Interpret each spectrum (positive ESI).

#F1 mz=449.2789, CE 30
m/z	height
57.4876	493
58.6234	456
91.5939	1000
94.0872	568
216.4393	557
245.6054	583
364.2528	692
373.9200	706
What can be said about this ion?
Best ion formula, uncertain: C23H42KN2O4+. This ion alone may not settle the call. Some main peaks are unassigned, so the spectrum may be mixed. Eluted at 881 s.

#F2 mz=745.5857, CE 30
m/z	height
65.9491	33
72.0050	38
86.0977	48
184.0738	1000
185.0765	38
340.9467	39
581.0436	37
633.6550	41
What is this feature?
C41H82N2O7P+; most likely C41H81N2O7P as [M+H]+. No structure assigned. Confidence 0.78. Eluted at 1953 s.
Peak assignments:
  184.0738 = C5H15NO4P+

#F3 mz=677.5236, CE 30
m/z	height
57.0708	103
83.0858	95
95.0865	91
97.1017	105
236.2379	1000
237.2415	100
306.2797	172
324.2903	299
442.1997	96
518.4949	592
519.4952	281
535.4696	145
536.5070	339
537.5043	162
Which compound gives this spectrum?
C36H74N2O7P+; most likely C36H73N2O7P as [M+H]+. No structure assigned. Class: Organic phosphoric acids and derivatives. Confidence 0.89. Eluted at 1880 s.
Peak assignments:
  518.4949 = C34H64NO2+
  324.2903 = C20H38NO2+
  306.2797 = C20H36NO+
  236.2379 = C16H30N+
  97.1017 = C7H13+
  95.0865 = C7H11+
  83.0858 = C6H11+
  57.0708 = C4H9+

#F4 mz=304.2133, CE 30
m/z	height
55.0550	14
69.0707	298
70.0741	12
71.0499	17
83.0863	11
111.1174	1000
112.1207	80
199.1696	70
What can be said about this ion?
Unknown. The spectrum may be mixed. Eluted at 1724 s.

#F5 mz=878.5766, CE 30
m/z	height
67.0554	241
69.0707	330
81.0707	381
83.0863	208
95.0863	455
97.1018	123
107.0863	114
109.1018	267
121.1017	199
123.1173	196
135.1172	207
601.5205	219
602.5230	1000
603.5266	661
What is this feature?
Best ion formula, uncertain: C45H85NO13P+. A better scan would help confirm this. Confidence 0.76. Eluted at 1875 s.
Peak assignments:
  601.5205 = C39H69O4+
  135.1172 = C10H15+
  123.1173 = C9H15+
  121.1017 = C9H13+
  109.1018 = C8H13+
  107.0863 = C8H11+
  97.1018 = C7H13+
  95.0863 = C7H11+
  83.0863 = C6H11+
  81.0707 = C6H9+
  69.0707 = C5H9+
  67.0554 = C5H7+

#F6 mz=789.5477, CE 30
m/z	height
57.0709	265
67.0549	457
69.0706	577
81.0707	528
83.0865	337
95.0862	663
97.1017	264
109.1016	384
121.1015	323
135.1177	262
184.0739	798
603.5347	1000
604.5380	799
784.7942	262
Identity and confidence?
A weak lead: PS 36:2, C42H78NO10P, [M+H]+. What was isolated is the M+1 isotope of that ion. Confidence 0.52. Eluted at 2013 s.

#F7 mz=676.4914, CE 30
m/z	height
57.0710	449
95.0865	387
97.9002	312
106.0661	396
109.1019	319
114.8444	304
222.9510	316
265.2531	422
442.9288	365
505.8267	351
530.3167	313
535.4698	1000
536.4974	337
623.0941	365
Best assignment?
Best ion formula, uncertain: C36H71NO8P+. Eluted at 1904 s.

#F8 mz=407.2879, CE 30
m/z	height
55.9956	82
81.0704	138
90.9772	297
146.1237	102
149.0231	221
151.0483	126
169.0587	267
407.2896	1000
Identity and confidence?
Composition C21H40N2NaO4+; not identified further. Class: Carboxylic acids and derivatives. This ion alone may not settle the call. Confidence 0.98. Eluted at 818 s.
Peak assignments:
  407.2896 = C21H40N2NaO4+ (precursor)
  169.0587 = C5H10N2NaO3+
  151.0483 = C5H8N2NaO2+
  149.0231 = C8H5O3+
  81.0704 = C6H9+

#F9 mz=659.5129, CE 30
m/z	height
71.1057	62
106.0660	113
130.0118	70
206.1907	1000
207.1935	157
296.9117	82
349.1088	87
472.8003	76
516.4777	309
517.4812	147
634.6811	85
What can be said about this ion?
C36H72N2O6P+; most likely C36H71N2O6P as [M+H]+. No structure assigned. Confidence 0.77. Eluted at 1847 s.
Peak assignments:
  516.4777 = C34H62NO2+
  206.1907 = C14H24N+
  106.0660 = C7H8N+

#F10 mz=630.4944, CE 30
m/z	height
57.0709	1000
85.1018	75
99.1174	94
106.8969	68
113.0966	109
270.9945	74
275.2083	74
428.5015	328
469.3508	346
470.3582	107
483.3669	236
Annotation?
[M+NH4]+ of C35H64O8; best candidate, uncertain: [2,2-bis(heptanoyloxymethyl)-3-octanoyloxypropyl] octanoate, CCCCCCCC(=O)OCC(COC(=O)CCCCCC)(COC(=O)CCCCCC)COC(=O)CCCCCCC. A better scan would help confirm this. Confidence 0.52. Eluted at 1786 s.
Peak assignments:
  113.0966 = C7H13O+
  99.1174 = C7H15+
  85.1018 = C6H13+
  57.0709 = C4H9+
Candidates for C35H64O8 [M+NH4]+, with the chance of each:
  [2,2-bis(heptanoyloxymethyl)-3-octanoyloxypropyl] octanoate, CCCCCCCC(=O)OCC(COC(=O)CCCCCC)(COC(=O)CCCCCC)COC(=O)CCCCCCC 0.52
  not listed 0.48

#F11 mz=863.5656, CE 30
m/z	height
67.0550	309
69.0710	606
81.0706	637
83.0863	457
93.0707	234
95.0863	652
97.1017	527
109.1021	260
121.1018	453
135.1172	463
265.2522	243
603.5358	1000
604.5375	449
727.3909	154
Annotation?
C45H84O13P+; most likely C45H83O13P as [M+H]+. No structure assigned. Class: Glycerophospholipids. Confidence 0.90. Eluted at 1971 s.
Peak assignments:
  603.5358 = C39H71O4+
  135.1172 = C10H15+
  121.1018 = C9H13+
  109.1021 = C8H13+
  97.1017 = C7H13+
  95.0863 = C7H11+
  93.0707 = C7H9+
  83.0863 = C6H11+
  81.0706 = C6H9+
  69.0710 = C5H9+
  67.0550 = C5H7+

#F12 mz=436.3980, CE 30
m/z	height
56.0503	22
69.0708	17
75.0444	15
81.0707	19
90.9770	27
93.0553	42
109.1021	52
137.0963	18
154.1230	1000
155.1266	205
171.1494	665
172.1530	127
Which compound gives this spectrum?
Composition C27H51N2O2+; not identified further. What was isolated is the M+1 isotope of that ion. Confidence 0.98. Eluted at 1026 s.

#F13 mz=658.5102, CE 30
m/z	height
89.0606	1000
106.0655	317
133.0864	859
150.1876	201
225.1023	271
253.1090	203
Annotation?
Best ion formula, uncertain: C33H72NO11+. Confidence 0.72. Eluted at 830 s.
Peak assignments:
  133.0864 = C6H13O3+
  89.0606 = C4H9O2+

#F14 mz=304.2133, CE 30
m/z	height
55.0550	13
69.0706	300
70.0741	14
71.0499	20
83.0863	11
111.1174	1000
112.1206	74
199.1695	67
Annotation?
Unknown. The spectrum may be mixed. Eluted at 1585 s.

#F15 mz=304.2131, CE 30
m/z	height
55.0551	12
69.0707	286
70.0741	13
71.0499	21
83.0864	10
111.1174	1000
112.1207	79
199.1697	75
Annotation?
No annotation. The spectrum may be mixed. Eluted at 1935 s.

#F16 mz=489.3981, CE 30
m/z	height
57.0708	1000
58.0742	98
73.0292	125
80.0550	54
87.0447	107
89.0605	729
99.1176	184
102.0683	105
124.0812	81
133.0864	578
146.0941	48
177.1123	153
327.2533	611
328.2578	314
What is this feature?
Unassigned. The spectrum may be mixed. Eluted at 1529 s.

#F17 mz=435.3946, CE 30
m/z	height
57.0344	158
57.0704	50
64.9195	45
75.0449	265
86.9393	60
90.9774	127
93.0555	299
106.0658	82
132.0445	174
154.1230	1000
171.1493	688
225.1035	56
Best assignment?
Formula candidates: C27H51N2O2+, score 0.84. If right, neutral C27H50N2O2, [M+H]+. Under C27H51N2O2+: fragments: 171.1493 C9H19N2O+, 154.1230 C9H16NO+, 132.0445 C8H6NO+, 106.0658 C7H8N+, 75.0449 C3H7O2+, 57.0704 C4H9+, 57.0344 C3H5O+. The spectrum may be mixed. Eluted at 1114 s.

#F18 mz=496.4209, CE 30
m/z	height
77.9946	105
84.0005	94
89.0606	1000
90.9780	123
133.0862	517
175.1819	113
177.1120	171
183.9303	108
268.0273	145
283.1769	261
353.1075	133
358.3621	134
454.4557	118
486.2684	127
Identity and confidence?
Best ion formula, uncertain: C26H58NO7+. The call may need more than this one scan. Confidence 0.82. Eluted at 1001 s.
Peak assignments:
  283.1769 = C12H27O7+
Candidates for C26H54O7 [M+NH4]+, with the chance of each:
  3,6,9,12,15,18-Hexaoxadotriacontan-1-ol, CCCCCCCCCCCCCCOCCOCCOCCOCCOCCOCCO 0.27
  not listed 0.73

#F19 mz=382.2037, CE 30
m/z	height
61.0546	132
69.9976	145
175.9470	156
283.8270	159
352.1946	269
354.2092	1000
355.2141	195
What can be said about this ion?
Neutral losses: CO to 354.2092, CH2O to 352.1946. Eluted at 1073 s.

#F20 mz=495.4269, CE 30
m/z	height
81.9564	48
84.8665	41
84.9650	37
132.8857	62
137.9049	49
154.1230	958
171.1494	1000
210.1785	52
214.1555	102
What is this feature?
Best ion formula, uncertain: C28H55N4O3+. Confidence 0.68. Eluted at 928 s.
Peak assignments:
  214.1555 = C10H20N3O2+
  171.1494 = C9H19N2O+
  154.1230 = C9H16NO+

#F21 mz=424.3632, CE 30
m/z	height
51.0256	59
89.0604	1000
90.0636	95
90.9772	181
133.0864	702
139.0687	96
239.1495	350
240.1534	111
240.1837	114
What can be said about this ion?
Likely Laureth-5, CCCCCCCCCCCCOCCOCCOCCOCCOCCO or a close isomer (C22H46O6, [M+NH4]+). Class: Organooxygen compounds. Confidence 0.76. Eluted at 761 s.
Peak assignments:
  239.1495 = C10H23O6+
Candidates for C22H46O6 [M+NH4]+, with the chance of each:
  Laureth-5, CCCCCCCCCCCCOCCOCCOCCOCCOCCO 0.48
  CCCCCCCCCCC(C)OCCOCCOCCOCCOCCO 0.17
  CCCCCCCCCC(CC)OCCOCCOCCOCCOCCO 0.09
  CCCCCCCC(CCCC)OCCOCCOCCOCCOCCO 0.04
  not listed 0.22

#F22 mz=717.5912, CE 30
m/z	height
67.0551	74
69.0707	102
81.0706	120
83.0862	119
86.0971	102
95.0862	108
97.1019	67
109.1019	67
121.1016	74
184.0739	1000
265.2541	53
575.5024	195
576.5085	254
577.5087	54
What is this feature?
Probably SM 35:1;O2, C40H81N2O6P, as [M+H]+. Confidence 0.88. The spectrum may be mixed. Eluted at 2000 s.
Peak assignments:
  265.2541 = C18H33O+
  184.0739 = C5H15NO4P+
  121.1016 = C9H13+
  109.1019 = C8H13+
  97.1019 = C7H13+
  95.0862 = C7H11+
  86.0971 = C5H12N+
  83.0862 = C6H11+
  81.0706 = C6H9+
  69.0707 = C5H9+
  67.0551 = C5H7+

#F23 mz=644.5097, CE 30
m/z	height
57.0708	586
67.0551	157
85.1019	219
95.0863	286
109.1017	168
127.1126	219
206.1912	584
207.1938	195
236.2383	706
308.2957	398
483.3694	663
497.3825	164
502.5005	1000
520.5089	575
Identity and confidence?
Best ion formula, uncertain: C36H70NO8+. Confidence 0.75. Eluted at 1925 s.
Peak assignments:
  520.5089 = C34H66NO2+
  502.5005 = C34H64NO+
  483.3694 = C28H51O6+
  308.2957 = C20H38NO+
  236.2383 = C16H30N+
  206.1912 = C14H24N+
  127.1126 = C8H15O+
  109.1017 = C8H13+
  95.0863 = C7H11+
  85.1019 = C6H13+
  67.0551 = C5H7+
  57.0708 = C4H9+

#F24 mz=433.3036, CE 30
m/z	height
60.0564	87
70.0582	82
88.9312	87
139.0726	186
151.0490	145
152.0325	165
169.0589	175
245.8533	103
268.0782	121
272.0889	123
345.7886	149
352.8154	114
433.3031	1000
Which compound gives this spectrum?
Composition C23H42N2NaO4+; not identified further. This ion alone may not settle the call. Eluted at 925 s.

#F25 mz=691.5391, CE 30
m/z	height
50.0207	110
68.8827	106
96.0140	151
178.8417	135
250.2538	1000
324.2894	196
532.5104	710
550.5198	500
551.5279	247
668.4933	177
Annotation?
Probably PE-Cer 35:1;O3, C37H75N2O7P, as [M+H]+. Confidence 0.81. Eluted at 1933 s.
Peak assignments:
  550.5198 = C35H68NO3+
  532.5104 = C35H66NO2+
  250.2538 = C17H32N+

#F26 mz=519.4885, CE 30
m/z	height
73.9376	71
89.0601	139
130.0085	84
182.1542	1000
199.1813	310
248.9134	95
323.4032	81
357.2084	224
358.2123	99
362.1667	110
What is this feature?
Formula candidates: C33H63N2O2+, score 0.82. Under C33H63N2O2+: main product ions: 199.1813 C11H23N2O+, 182.1542 C11H20NO+. Eluted at 1548 s.

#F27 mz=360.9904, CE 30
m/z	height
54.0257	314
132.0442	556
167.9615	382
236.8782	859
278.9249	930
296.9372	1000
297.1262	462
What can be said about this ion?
Likely inorganic or metal-containing ion. Confidence 0.80. Eluted at 1919 s.

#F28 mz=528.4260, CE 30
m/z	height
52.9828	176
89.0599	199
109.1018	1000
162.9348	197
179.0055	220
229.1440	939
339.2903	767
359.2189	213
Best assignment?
Best ion formula, uncertain: C30H58NO6+. Confidence 0.66. Eluted at 1364 s.
Peak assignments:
  339.2903 = C21H39O3+
  229.1440 = C12H21O4+
  109.1018 = C8H13+

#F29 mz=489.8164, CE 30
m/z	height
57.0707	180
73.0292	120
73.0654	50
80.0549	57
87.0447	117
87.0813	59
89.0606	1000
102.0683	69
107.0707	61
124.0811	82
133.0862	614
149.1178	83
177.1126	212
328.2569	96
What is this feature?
No annotation. The spectrum may be mixed. Eluted at 1577 s.

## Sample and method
Source given for the study: Reticulitermes speratus
Instrument: Q Exactive
Run details: isolate: WMC_MT552; tissue: Worker midgut content; organism: Reticulitermes speratus
Repository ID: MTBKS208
